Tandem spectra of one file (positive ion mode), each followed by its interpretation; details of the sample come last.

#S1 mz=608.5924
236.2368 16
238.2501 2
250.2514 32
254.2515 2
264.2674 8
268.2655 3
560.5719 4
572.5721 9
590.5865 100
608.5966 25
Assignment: Tentatively the lipid Cer 39:1;O2 (C39H77NO3, [M+H]+). RT = 8.2 min.
Fragment ions: 608.5966 = C39H78NO3+ (precursor) | 590.5865 = C39H76NO2+ loss of H2O | 264.2674 = C18H34N+ | 250.2514 = C17H32N+ | 236.2368 = C16H30N+

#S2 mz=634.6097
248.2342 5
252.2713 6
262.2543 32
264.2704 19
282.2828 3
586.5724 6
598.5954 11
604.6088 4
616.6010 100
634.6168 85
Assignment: Precursor loses H2O to 616.6010. Tentative formulas, best first: C41H80NO3+ (48% of fragment height). Top candidate: [M+H]+ of C41H79NO3. Assuming C41H80NO3+: fragments: 616.6010 C41H78NO2+, 598.5954 C41H76NO+, 262.2543 C18H32N+. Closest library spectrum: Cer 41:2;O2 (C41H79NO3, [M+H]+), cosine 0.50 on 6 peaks; too weak to name it. RT = 8.4 min

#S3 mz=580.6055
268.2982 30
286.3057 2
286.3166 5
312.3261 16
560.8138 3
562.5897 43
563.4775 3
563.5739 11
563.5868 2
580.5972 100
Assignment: Tentative formulas, best first: C38H78NO2+ (57% of fragment height). RT = 8.4 min

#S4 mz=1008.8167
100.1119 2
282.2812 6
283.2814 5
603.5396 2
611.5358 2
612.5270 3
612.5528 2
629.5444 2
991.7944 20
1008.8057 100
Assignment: Ion formula probably C59H112N2O8P+. The selected precursor is its M+1 isotope peak. RT = 8.5 min

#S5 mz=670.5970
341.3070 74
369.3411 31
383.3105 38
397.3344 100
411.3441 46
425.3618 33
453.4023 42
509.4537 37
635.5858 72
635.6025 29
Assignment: Ion formula probably C40H80NO6+. RT = 8.9 min.
Fragment ions: 509.4537 = C32H61O4+ loss of C8H19NO2 | 425.3618 = C26H49O4+ | 411.3441 = C25H47O4+

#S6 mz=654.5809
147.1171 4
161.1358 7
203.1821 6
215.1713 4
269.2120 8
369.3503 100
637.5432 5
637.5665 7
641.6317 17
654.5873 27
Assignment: Tentative formulas, best first: C43H76NO3+ (48% of fragment height). Assuming C43H76NO3+: peaks explained: 369.3503 C27H45+, 269.2120 C16H29O3+. RT = 9.2 min

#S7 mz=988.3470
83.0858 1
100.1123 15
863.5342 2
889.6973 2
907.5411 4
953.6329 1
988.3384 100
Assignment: Fragments with one fitting formula: 100.1123 C6H14N+, 83.0858 C6H11+. RT = 9.3 min

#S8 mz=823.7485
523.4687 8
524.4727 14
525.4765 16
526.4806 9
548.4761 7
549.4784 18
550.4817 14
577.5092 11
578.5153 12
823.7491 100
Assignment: Ion formula probably C50H99N2O6+. RT = 10.1 min.
Fragment ions: 823.7491 = C50H99N2O6+ (precursor) | 578.5153 = C36H68NO4+ | 577.5092 = C36H67NO4+• | 550.4817 = C34H64NO4+ | 549.4784 = C34H63NO4+• | 526.4806 = C32H64NO4+ | 523.4687 = C33H63O4+

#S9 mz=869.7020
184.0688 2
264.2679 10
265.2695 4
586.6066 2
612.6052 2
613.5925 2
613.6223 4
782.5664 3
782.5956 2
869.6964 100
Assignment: Ion formula probably C53H98KO6+. Another ion of the same compound would help confirm this. RT = 10.3 min

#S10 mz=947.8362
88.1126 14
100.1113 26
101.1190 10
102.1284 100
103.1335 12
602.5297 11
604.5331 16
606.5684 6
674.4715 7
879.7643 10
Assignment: Fragments with one fitting formula: 102.1284 C6H16N+, 100.1113 C6H14N+, 88.1126 C5H14N+. RT = 10.4 min

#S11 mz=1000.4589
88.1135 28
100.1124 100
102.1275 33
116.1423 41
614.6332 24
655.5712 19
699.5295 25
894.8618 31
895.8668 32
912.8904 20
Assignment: Fragments with one fitting formula: 116.1423 C7H18N+, 102.1275 C6H16N+, 100.1124 C6H14N+. RT = 10.4 min

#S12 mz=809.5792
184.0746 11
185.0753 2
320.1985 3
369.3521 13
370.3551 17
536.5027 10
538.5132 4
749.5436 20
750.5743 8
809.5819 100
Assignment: Ion formula probably C45H82N2O8P+. RT = 10.7 min.
Fragment ions: 809.5819 = C45H82N2O8P+ (precursor) | 749.5436 = C44H78O7P+ loss of CH4N2O | 536.5027 = C34H66NO3+ | 369.3521 = C27H45+ | 320.1985 = C15H31NO4P+ | 184.0746 = C12H10NO+

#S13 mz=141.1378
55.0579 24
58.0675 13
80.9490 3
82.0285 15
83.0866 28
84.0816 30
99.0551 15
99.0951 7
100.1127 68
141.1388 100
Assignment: Ion formula probably C8H17N2+. This scan alone may not settle the call. RT = 14.8 min.
Fragment ions: 141.1388 = C8H17N2+ (precursor) | 100.1127 = C6H14N+ loss of C2H3N | 84.0816 = C5H10N+ loss of C3H7N

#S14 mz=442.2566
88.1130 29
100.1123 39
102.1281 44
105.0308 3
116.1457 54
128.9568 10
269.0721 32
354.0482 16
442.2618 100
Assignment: Fragments with one fitting formula: 102.1281 C6H16N+, 100.1123 C6H14N+, 88.1130 C5H14N+. RT = 15.1 min

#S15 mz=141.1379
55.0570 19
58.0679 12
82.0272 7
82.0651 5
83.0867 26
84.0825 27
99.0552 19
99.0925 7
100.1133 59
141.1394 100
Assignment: Ion formula probably C8H17N2+. RT = 16.3 min

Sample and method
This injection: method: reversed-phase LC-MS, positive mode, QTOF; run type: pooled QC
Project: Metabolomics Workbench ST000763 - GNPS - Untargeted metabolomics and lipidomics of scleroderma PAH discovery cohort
